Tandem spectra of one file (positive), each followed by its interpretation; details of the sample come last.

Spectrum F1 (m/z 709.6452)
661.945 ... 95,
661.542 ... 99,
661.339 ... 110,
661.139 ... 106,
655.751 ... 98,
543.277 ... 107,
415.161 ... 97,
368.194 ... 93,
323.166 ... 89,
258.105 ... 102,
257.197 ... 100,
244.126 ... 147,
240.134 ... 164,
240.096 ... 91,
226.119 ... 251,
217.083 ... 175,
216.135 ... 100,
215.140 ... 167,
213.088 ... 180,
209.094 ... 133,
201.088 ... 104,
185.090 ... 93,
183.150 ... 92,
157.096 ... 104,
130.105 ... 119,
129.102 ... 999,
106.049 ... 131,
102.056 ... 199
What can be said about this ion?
By mass alone: 106.049 C3H8NO3+, 102.056 C4H8NO2+. Ranked ion formulas (unconfirmed): C43H85N2O5+ (79% of fragment height). RT = 230 s

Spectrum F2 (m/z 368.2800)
368.278 ... 999 <C21H38NO4+ (precursor)>,
309.205 ... 55 <C18H29O4+ (loss of C3H9N)>,
129.077 ... 59
What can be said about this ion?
Ion formula probably C21H38NO4+. Likely class: Fatty Acyls. A better scan would help confirm this. (p = 0.87). RT = 409 s

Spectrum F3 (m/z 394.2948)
394.295 ... 999 <C21H41NNaO4+ (precursor)>,
149.029 ... 54,
144.101 ... 65 <C7H14NO2+>
Identity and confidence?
Ion formula probably C21H41NNaO4+. Another ion of the same compound would help confirm this. (p = 0.77). RT = 434 s

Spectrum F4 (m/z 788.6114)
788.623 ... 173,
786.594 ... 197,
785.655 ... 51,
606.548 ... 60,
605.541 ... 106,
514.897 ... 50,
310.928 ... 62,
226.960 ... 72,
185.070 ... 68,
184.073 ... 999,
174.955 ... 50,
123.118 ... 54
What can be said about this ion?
Ion formula probably C44H85NO8P+. What was isolated is the M+2 isotope of that ion. (p = 0.80). RT = 610 s

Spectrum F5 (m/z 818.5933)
816.699 ... 109,
816.590 ... 55,
815.694 ... 122,
815.625 ... 178,
814.620 ... 148,
814.544 ... 70,
804.554 ... 50,
759.514 ... 42 <C41H76O10P+ (loss of C3H9N)>,
185.078 ... 72,
184.073 ... 999,
146.983 ... 57,
124.997 ... 79
Best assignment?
A weak lead: PC 36:2;O2, C44H84NO10P, [M+H]+. The call may need more than this one scan. (p = 0.51). RT = 636 s

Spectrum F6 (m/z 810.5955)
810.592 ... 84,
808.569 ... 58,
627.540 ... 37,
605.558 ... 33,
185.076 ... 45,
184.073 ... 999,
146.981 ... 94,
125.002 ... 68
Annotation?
C46H85NO8P+; most likely C46H84NO8P as [M+H]+. No structure assigned. Likely class: Glycerophospholipids. A better scan would help confirm this. (p = 0.82). RT = 673 s

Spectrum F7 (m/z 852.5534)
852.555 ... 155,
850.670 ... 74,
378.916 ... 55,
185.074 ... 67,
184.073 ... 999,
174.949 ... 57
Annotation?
Ion formula probably C43H83NO13P+. A better scan would help confirm this. (p = 0.61). RT = 693 s

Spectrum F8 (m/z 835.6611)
835.659 ... 161 <C47H93N2NaO6P+ (precursor)>,
802.510 ... 84,
801.503 ... 96,
784.515 ... 60,
783.493 ... 45,
697.527 ... 43,
654.611 ... 44,
652.599 ... 150,
650.586 ... 44,
648.500 ... 46,
647.498 ... 45,
386.274 ... 83,
385.275 ... 426,
362.278 ... 192,
361.274 ... 999,
338.277 ... 240,
337.273 ... 530,
311.230 ... 61,
185.079 ... 52,
184.072 ... 256,
177.165 ... 55 <C13H21+>,
175.109 ... 46,
159.115 ... 43,
157.104 ... 45,
146.982 ... 165,
133.099 ... 59,
129.054 ... 65,
117.069 ... 50 <C9H9+>
Identity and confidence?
A weak lead: SM 42:2;O2, C47H93N2O6P, [M+Na]+. Another ion of the same compound would help confirm this. (p = 0.65). RT = 701 s

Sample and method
Source: Homo sapiens
Acquired on: maXis
Extract: ethyl acetate:methanol:water 2:2:1
Clinical group: cystic fibrosis
Material: lung tissue
Study: Cystic Fibrosis Human lung tissue
